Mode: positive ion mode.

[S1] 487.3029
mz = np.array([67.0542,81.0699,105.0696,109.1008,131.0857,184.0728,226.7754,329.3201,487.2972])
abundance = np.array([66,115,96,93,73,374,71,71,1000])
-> By mass alone: 131.0857 C10H11+, 109.1008 C8H13+, 105.0696 C8H9+, 81.0699 C6H9+, 67.0542 C5H7+. Ranked ion formulas (unconfirmed): C27H44NaO6+ (90% of fragment height). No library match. tR 403 s.

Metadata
Source given for the study: C57BL/6N
MS platform: Q Exactive
Study design: Fecal metabolomics of male C57BL/6N mice in a sleep deprivation and social defeat stress study, sampled at four time points (surgery, pre-sleep deprivation, post-stress, necropsy). Mice received either MV or BBS treatment, and control groups include ad libitum sleep and home cage animals.
Method: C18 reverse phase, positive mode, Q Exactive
Extract: methanol-water (1:1)
Latitude and longitude as deposited: 42.06 N, 87.67 W
Time: surgery
Material: control food
Dataset: ONR Primary - Stool
